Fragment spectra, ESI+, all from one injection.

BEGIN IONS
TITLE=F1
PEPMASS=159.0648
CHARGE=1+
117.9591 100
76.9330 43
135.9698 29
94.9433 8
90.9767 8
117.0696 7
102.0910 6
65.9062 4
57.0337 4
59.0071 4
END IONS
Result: Likely inorganic or metal-containing ion. Eluted at 399 s.

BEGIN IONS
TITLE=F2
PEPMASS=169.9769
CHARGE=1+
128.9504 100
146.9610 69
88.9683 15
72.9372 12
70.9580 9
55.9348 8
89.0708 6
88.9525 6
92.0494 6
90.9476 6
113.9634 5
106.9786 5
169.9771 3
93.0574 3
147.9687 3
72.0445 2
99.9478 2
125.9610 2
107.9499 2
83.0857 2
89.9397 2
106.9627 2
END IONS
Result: Likely inorganic or metal-containing ion. Eluted at 390 s.

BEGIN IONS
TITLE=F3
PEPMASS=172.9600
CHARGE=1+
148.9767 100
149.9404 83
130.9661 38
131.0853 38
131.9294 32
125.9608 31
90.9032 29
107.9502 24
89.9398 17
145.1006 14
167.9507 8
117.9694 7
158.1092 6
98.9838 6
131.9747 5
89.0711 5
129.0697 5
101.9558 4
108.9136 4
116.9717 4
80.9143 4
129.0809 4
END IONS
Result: Likely inorganic or metal-containing ion. Eluted at 381 s.

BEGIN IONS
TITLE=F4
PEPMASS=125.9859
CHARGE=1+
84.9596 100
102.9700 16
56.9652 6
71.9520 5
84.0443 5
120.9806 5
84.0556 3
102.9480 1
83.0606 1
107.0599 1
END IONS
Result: Probably not a sample metabolite as such: calcium adduct ion, CaC3H4NO2+. Eluted at 389 s.

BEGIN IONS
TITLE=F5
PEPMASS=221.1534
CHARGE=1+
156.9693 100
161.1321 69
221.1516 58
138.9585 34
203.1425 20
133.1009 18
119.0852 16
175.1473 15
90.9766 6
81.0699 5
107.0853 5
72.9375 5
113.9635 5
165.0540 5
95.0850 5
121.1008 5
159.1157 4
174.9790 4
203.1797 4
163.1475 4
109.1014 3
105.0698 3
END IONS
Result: Mass differences fit H2O to 203.1425, CH2O2 to 175.1473, C2H4O2 to 161.1321. By mass alone: 161.1321 C12H17+, 133.1009 C10H13+, 119.0852 C9H11+, 107.0853 C8H11+, 81.0699 C6H9+. No confident formula. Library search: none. Eluted at 382 s.

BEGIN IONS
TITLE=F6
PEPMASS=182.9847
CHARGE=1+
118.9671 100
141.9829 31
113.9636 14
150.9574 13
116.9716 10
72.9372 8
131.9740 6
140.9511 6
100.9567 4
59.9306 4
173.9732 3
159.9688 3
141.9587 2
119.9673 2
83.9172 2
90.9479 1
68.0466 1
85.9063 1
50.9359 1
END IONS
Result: Likely inorganic or metal-containing ion. Eluted at 385 s.

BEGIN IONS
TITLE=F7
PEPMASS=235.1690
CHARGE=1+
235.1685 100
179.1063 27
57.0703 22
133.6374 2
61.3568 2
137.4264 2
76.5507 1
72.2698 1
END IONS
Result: [M+H]+ of C15H22O2, probably 3,5-Ditert-butyl-4-hydroxybenzaldehyde, CC(C)(C)c1cc(C=O)cc(C(C)(C)C)c1O. Eluted at 377 s.
Structure candidates for C15H22O2 [M+H]+, most likely first: 3,5-Ditert-butyl-4-hydroxybenzaldehyde, CC(C)(C)c1cc(C=O)cc(C(C)(C)C)c1O 0.88; 3,5-Di-tert-butylsalicylaldehyde, CC(C)(C)c1cc(C=O)c(O)c(C(C)(C)C)c1 0.06; something else 0.06
Peak formulas, by exact mass: m/z 57.0703 C4H9+ (piece *C(C)(C)C); m/z 179.1063 C11H15O2+ (piece *c1cc(C=O)cc(C(C)(C)C)c1O); m/z 235.1685 C15H23O2+ precursor

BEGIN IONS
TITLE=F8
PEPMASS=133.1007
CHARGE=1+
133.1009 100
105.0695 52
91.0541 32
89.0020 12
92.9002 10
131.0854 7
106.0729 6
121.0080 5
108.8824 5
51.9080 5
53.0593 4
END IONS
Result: Ion C10H13+, likely [M+H-H2O]+ of C10H14O; structure open. A better scan would help confirm this. Eluted at 383 s.
Structure candidates for C10H14O [M+H-H2O]+, most likely first: 4-tert-Butylphenol, CC(C)(C)c1ccc(O)cc1 0.12; p-Cymen-8-ol, Cc1ccc(C(C)(C)O)cc1 0.04; Cuminyl alcohol, CC(C)c1ccc(CO)cc1 0.03; something else 0.81
Peak formulas, by exact mass: m/z 91.0541 C7H7+ (C3H6 lost); m/z 105.0695 C8H9+ (C2H4 lost); m/z 133.1009 C10H13+ precursor

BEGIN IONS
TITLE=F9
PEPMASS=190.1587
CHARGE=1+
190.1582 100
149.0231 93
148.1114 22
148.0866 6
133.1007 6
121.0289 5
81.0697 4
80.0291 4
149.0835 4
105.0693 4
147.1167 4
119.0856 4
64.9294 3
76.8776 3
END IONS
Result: Composition C13H20N+; not identified further. A better scan would help confirm this. Eluted at 412 s.

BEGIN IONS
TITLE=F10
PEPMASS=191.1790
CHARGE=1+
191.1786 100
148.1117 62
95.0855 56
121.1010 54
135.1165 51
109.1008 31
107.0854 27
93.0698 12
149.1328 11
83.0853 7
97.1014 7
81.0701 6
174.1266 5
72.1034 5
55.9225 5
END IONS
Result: Composition C14H23+; not identified further. Eluted at 420 s.
Peak formulas, by exact mass: m/z 81.0701 C6H9+; m/z 83.0853 C6H11+; m/z 93.0698 C7H9+ (C7H14 lost); m/z 95.0855 C7H11+ (C7H12 lost); m/z 97.1014 C7H13+ (C7H10 lost); m/z 107.0854 C8H11+ (C6H12 lost); m/z 109.1008 C8H13+ (C6H10 lost); m/z 121.1010 C9H13+ (C5H10 lost); m/z 135.1165 C10H15+ (C4H8 lost); m/z 149.1328 C11H17+ (C3H6 lost); m/z 191.1786 C14H23+ precursor

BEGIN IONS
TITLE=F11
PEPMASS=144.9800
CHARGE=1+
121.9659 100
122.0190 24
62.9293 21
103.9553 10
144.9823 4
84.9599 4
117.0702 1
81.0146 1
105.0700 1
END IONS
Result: Likely inorganic or metal-containing ion. Eluted at 380 s.

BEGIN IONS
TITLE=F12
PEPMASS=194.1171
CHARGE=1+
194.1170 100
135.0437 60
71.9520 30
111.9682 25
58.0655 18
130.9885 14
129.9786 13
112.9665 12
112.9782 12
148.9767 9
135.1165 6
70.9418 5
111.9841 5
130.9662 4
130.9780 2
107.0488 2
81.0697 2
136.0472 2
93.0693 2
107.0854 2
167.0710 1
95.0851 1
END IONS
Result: Ion C11H16NO2+, likely [M]+ of C11H16NO2; structure open. Eluted at 403 s.

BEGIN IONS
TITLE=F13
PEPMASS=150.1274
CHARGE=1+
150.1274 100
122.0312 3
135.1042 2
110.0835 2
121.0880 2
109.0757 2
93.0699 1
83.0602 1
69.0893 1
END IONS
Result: Composition C10H16N+; not identified further. Eluted at 401 s.

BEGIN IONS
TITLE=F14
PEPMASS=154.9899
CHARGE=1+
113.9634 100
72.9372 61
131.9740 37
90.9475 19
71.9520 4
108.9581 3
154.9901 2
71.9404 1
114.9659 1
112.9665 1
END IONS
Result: Likely inorganic or metal-containing ion. Eluted at 397 s.

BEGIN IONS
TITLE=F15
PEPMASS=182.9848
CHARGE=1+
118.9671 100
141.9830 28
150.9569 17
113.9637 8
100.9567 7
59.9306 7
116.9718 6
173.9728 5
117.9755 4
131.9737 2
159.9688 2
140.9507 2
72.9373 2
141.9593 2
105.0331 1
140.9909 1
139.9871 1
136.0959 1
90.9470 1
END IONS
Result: Likely inorganic or metal-containing ion. Eluted at 417 s.

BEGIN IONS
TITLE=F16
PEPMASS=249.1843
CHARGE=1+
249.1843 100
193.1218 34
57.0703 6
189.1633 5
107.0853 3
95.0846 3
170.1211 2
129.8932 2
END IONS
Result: [M+H]+ of C16H24O2; best candidate, uncertain: 3',5'-Bis(tert-butyl)-4'-hydroxyacetophenone, CC(=O)c1cc(C(C)(C)C)c(O)c(C(C)(C)C)c1. Eluted at 378 s.
Structure candidates for C16H24O2 [M+H]+, most likely first: 3',5'-Bis(tert-butyl)-4'-hydroxyacetophenone, CC(=O)c1cc(C(C)(C)C)c(O)c(C(C)(C)C)c1 0.55; something else 0.45
Peak formulas, by exact mass: m/z 57.0703 C4H9+; m/z 95.0846 C7H11+; m/z 107.0853 C8H11+; m/z 189.1633 C14H21+ (C2H4O2 lost); m/z 193.1218 C12H17O2+ (C4H8 lost); m/z 249.1843 C16H25O2+ precursor

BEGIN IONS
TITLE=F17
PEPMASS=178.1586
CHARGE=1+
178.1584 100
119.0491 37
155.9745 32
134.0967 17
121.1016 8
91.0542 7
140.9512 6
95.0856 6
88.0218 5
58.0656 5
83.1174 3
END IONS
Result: Ion formula probably C12H20N+. Eluted at 392 s.

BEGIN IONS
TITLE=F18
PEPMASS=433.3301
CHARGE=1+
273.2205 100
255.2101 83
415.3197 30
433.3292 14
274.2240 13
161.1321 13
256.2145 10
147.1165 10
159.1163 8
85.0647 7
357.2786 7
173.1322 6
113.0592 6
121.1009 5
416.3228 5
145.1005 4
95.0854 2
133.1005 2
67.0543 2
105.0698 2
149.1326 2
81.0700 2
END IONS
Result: Tentatively Barbourgenin, CC1C2C(CC3C4CCC5CC(O)CCC5(C)C4CCC32C)OC12CCC(CO)CO2 or a related isomer (C27H44O4, [M+H]+). Eluted at 409 s.
Peak formulas, by exact mass: m/z 85.0647 C5H9O+; m/z 113.0592 C6H9O2+; m/z 121.1009 C9H13+; m/z 145.1005 C11H13+; m/z 147.1165 C11H15+; m/z 159.1163 C12H15+; m/z 161.1321 C12H17+; m/z 173.1322 C13H17+; m/z 255.2101 C19H27+; m/z 273.2205 C19H29O+; m/z 357.2786 C24H37O2+ (C3H8O2 lost); m/z 415.3197 C27H43O3+ (H2O lost); m/z 433.3292 C27H45O4+ precursor

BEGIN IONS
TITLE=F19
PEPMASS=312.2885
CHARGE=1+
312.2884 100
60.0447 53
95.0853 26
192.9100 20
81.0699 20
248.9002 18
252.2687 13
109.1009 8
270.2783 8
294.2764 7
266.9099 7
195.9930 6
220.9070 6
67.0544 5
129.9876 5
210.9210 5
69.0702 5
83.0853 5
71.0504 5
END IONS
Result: A weak lead: Cer 19:0;O2, C19H39NO3, [M+H-H2O]+. Eluted at 393 s.
Peak formulas, by exact mass: m/z 60.0447 C2H6NO+; m/z 67.0544 C5H7+; m/z 69.0702 C5H9+; m/z 81.0699 C6H9+; m/z 83.0853 C6H11+; m/z 95.0853 C7H11+; m/z 109.1009 C8H13+; m/z 252.2687 C17H34N+ (C2H4O2 lost); m/z 270.2783 C17H36NO+ (C2H2O lost); m/z 312.2884 C19H38NO2+ precursor

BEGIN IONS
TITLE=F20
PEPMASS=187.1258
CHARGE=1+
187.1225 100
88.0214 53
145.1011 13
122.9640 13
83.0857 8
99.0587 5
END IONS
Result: By mass alone: 83.0857 C6H11+. Formula candidates: C9H19N2S+ (52% of fragment height). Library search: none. Eluted at 408 s.

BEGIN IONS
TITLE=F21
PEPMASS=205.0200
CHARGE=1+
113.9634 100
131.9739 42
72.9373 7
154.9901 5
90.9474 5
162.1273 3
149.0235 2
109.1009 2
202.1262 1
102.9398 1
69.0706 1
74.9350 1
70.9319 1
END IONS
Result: Likely inorganic or metal-containing ion. Eluted at 407 s.

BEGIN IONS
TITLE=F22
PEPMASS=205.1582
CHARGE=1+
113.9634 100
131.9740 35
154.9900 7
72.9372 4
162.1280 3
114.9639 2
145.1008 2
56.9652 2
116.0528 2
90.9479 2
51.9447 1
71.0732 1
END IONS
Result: Ion formula probably C14H21O+. This ion alone may not settle the call. Much of the strong signal is not assigned to this ion. Eluted at 385 s.

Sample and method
Organism or sample type: Rattus norvegicus
Mass spectrometer: Q Exactive
Material: cecum
Extract: 50% MeOH
Setting: site MI
Method: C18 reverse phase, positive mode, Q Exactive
Study: CMI - SEED - Cecum Metabolomics
